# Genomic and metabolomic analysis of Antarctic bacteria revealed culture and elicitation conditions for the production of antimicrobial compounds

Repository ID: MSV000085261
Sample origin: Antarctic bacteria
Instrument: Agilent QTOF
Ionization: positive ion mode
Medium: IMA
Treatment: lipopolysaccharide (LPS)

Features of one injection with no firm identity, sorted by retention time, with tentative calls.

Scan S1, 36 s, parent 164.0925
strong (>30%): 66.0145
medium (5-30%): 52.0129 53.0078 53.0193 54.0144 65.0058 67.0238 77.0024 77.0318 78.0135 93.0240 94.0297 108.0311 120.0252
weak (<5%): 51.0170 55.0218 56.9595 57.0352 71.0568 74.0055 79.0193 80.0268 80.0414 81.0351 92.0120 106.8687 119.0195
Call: Best ion formula, uncertain: C7H10N5+. A better scan would help confirm this. Some main peaks are unassigned, so the spectrum may be mixed.

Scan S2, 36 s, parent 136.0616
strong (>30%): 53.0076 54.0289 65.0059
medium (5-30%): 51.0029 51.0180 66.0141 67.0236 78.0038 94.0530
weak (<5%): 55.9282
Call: Best ion formula, uncertain: C5H6N5+. A better scan would help confirm this. Some main peaks are unassigned, so the spectrum may be mixed.

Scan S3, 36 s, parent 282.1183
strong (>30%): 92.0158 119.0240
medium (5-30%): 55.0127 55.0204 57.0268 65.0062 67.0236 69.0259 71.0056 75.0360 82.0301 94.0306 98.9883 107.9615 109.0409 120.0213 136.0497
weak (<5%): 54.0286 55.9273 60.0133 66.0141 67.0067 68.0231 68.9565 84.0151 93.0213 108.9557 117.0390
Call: Best ion formula, uncertain: C11H16N5O4+. Some main peaks are unassigned, so the spectrum may be mixed.

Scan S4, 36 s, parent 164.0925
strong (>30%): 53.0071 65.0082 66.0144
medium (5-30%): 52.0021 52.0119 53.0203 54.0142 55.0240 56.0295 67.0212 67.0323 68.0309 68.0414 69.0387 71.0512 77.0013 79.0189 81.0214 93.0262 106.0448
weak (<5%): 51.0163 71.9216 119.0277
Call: Best ion formula, uncertain: C7H10N5+. A better scan would help confirm this. Some main peaks are unassigned, so the spectrum may be mixed.

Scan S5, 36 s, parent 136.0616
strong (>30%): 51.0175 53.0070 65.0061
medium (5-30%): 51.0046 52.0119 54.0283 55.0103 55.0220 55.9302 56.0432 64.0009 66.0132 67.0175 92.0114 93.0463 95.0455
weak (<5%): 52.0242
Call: Best ion formula, uncertain: C5H6N5+. A better scan would help confirm this. Some main peaks are unassigned, so the spectrum may be mixed.

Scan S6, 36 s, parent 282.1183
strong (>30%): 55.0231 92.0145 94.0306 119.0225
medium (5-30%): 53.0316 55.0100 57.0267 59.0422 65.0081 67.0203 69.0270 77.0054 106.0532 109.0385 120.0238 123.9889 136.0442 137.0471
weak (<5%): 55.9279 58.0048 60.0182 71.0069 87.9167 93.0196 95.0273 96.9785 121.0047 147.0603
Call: Best ion formula, uncertain: C11H16N5O4+.

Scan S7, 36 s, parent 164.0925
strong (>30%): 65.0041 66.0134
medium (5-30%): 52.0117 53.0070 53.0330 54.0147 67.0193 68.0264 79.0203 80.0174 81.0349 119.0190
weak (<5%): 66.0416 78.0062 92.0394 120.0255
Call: Best ion formula, uncertain: C7H10N5+. A better scan would help confirm this. Some main peaks are unassigned, so the spectrum may be mixed.

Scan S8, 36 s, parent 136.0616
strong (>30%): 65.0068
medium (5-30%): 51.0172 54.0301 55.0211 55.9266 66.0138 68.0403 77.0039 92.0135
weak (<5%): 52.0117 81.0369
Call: Best ion formula, uncertain: C5H6N5+. A better scan would help confirm this. Some main peaks are unassigned, so the spectrum may be mixed.

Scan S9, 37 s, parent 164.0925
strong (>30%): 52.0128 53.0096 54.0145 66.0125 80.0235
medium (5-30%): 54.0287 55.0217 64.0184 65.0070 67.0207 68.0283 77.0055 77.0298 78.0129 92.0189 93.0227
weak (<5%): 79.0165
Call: Ion formula C7H10N5+; adduct and structure open. A better scan would help confirm this. Some main peaks are unassigned, so the spectrum may be mixed.

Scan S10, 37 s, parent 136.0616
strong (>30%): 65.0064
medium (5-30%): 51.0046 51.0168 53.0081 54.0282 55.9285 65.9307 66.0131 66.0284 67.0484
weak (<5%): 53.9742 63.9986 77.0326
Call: Best ion formula, uncertain: C5H6N5+. A better scan would help confirm this. Some main peaks are unassigned, so the spectrum may be mixed.

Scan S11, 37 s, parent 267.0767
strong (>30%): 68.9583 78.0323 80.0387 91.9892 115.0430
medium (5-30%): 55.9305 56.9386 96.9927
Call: Best ion formula, uncertain: C15H11N2O3+. A better scan would help confirm this.

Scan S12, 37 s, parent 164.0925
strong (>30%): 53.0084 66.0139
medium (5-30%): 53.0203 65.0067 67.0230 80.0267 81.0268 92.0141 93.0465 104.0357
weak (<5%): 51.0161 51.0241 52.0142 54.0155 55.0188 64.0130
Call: Ion formula C7H10N5+; adduct and structure open. A better scan would help confirm this. Some main peaks are unassigned, so the spectrum may be mixed.

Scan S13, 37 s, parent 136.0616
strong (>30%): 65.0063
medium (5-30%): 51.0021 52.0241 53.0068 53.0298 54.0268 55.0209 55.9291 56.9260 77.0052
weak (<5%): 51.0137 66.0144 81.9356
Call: Best ion formula, uncertain: C5H6N5+. A better scan would help confirm this. Some main peaks are unassigned, so the spectrum may be mixed.

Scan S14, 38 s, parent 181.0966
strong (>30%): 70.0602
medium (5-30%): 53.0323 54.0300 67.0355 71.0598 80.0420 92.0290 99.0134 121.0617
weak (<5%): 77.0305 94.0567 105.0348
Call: Ion formula C9H13N2O2+; adduct and structure open. A better scan would help confirm this. Some main peaks are unassigned, so the spectrum may be mixed.

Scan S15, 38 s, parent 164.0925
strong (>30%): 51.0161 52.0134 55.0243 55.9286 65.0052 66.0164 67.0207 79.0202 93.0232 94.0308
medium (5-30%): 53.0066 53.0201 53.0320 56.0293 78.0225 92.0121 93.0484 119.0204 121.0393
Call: Ion formula C7H10N5+; adduct and structure open. A better scan would help confirm this. Some main peaks are unassigned, so the spectrum may be mixed.

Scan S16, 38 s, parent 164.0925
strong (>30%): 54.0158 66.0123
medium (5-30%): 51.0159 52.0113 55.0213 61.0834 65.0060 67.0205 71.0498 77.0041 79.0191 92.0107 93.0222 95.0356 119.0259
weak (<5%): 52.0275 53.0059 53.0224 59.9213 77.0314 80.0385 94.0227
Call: Ion formula C7H10N5+; adduct and structure open. A better scan would help confirm this. Some main peaks are unassigned, so the spectrum may be mixed.

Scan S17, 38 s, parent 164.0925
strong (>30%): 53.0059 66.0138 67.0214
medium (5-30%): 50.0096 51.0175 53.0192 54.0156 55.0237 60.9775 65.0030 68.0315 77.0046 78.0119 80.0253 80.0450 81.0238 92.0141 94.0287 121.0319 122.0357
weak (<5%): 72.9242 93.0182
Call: Best ion formula, uncertain: C7H10N5+. A better scan would help confirm this. Some main peaks are unassigned, so the spectrum may be mixed.

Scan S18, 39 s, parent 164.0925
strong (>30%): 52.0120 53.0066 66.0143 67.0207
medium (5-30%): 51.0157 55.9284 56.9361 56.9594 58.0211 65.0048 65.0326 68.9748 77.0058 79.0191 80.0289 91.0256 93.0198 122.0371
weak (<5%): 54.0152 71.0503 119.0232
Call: Best ion formula, uncertain: C7H10N5+. A better scan would help confirm this. Some main peaks are unassigned, so the spectrum may be mixed.

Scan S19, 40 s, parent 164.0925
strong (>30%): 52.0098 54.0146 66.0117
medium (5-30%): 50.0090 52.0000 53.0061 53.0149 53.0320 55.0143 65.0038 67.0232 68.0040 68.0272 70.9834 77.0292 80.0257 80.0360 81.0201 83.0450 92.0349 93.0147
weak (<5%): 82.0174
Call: Ion formula C7H10N5+; adduct and structure open. A better scan would help confirm this. Some main peaks are unassigned, so the spectrum may be mixed.
